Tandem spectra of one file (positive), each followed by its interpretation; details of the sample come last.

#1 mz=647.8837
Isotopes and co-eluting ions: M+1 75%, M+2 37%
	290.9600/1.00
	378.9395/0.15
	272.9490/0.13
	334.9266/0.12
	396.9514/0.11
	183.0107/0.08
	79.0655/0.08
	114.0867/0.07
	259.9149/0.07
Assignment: Likely inorganic or metal-containing ion. Confidence 0.80. RT = 24.8 min Collision energy 35.

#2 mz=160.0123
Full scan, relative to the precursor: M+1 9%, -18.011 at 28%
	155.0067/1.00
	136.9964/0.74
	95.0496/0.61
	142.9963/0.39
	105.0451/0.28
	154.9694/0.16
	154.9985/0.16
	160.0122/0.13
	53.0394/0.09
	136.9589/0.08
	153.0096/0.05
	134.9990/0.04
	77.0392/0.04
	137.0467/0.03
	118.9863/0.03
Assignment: No annotation. RT = 23.8 min Collision energy 35.

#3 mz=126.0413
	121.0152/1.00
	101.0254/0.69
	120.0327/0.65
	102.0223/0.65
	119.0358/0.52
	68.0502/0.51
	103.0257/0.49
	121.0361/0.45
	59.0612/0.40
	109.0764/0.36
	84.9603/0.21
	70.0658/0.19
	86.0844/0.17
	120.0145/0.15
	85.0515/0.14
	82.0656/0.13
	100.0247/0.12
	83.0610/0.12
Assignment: Unassigned. The spectrum may be mixed. RT = 25.0 min Collision energy 35.

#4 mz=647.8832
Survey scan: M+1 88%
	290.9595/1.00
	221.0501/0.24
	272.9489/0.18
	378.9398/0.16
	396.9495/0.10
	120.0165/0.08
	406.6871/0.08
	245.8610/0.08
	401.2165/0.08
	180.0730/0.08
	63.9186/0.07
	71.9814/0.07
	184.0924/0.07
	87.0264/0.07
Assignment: Likely inorganic or metal-containing ion. Confidence 0.80. RT = 24.4 min Collision energy 35.

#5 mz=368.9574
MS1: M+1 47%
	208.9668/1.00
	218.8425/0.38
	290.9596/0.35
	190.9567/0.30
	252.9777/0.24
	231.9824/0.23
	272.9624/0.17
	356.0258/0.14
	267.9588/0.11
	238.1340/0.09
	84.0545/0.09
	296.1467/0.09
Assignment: Likely inorganic or metal-containing ion. Confidence 0.80. RT = 23.6 min Collision energy 35.

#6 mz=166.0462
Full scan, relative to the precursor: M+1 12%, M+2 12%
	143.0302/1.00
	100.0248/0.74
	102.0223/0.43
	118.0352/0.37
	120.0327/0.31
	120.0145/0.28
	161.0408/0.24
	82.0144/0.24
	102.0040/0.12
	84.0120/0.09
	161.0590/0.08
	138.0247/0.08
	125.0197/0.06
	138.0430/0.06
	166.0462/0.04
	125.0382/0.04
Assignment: Reads as magnesium adduct ion (MgC5H8N3O2+). Confidence 0.85. RT = 22.8 min Collision energy 35.

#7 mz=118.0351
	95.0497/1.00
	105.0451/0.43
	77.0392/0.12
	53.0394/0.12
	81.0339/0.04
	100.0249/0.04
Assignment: No annotation. The spectrum may be mixed. RT = 24.8 min Collision energy 35.

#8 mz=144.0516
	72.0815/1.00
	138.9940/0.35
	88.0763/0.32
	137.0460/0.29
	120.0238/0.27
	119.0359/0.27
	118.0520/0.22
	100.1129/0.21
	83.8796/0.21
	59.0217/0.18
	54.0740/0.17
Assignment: No confident match or formula. The spectrum may be mixed. RT = 23.4 min Collision energy 35.

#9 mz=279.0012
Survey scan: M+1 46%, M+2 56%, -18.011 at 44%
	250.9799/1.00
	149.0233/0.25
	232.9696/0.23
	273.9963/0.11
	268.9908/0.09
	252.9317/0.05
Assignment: Likely inorganic or metal-containing ion. Confidence 0.80. RT = 23.4 min Collision energy 35.

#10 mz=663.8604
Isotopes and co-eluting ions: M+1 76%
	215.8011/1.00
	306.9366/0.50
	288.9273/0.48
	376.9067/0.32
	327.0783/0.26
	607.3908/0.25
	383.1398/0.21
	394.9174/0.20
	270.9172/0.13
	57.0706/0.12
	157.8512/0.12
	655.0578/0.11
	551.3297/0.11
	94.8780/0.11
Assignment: Likely inorganic or metal-containing ion. Confidence 0.65. RT = 23.0 min Collision energy 35.

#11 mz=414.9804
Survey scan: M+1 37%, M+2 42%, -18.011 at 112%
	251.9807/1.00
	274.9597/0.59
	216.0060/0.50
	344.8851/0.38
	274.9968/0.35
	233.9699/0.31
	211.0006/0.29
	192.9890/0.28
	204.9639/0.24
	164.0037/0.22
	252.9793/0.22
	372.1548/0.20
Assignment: Likely inorganic or metal-containing ion. A better scan would help confirm this. Confidence 0.78. RT = 24.8 min Collision energy 35.

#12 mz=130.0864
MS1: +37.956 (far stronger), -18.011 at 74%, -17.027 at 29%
	130.0865/1.00 C6H12NO2+ precursor
	112.0762/0.72 C6H10NO+
	84.0814/0.54 C5H10N+
	74.0972/0.25 C4H12N+
	73.0690/0.24
	52.9704/0.23
	110.9750/0.23
Assignment: C6H12NO2+; most likely C6H11NO2 as [M+H]+. No structure assigned. Confidence 0.70. RT = 22.9 min Collision energy 35.
Possible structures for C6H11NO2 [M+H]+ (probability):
  Nipecotic acid, O=C(O)C1CCCNC1: 0.41
  Isonipecotic acid, O=C(O)C1CCNCC1: 0.04
  other: 0.55

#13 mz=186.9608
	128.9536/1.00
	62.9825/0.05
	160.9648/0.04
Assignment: Likely inorganic or metal-containing ion. Confidence 0.80. RT = 23.9 min Collision energy 35.

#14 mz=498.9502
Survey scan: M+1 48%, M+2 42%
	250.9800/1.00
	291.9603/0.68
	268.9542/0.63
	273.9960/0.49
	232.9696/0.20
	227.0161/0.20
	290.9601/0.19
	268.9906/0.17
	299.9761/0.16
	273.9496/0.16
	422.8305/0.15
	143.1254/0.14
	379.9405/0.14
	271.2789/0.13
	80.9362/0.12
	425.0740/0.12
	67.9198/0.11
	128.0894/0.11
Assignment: Likely inorganic or metal-containing ion. Confidence 0.80. RT = 23.2 min Collision energy 35.

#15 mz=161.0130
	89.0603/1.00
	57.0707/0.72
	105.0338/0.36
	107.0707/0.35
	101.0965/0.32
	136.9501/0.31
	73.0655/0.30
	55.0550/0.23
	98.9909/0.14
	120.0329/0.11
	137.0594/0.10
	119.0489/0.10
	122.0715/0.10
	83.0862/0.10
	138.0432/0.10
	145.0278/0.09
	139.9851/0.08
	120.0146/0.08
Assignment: No confident match or formula. The spectrum may be mixed. RT = 25.0 min Collision energy 35.

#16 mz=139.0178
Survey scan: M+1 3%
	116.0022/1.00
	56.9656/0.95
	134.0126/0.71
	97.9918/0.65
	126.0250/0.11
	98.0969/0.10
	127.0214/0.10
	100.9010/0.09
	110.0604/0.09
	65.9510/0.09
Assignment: No confident match or formula. RT = 24.9 min Collision energy 35.

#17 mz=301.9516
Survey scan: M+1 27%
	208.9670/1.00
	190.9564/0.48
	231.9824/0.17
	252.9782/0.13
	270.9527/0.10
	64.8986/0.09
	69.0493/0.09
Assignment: Likely inorganic or metal-containing ion. Confidence 0.80. RT = 24.0 min Collision energy 35.

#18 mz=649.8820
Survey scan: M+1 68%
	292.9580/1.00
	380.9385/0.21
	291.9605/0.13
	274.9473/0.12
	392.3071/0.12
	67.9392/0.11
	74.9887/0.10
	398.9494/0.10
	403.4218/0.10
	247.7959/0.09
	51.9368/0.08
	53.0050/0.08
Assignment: Likely inorganic or metal-containing ion. Confidence 0.65. RT = 22.8 min Collision energy 35.

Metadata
Mass spectrometer: Q Exactive
Material: standard mix of compounds in water
Method: HILIC positive mode DDA
Run type: standard
Sample metadata: chromatography: HILIC; SeQuant ZIC- pHILIC (150 x 2.1mm,5um); sample source: Standards
Title: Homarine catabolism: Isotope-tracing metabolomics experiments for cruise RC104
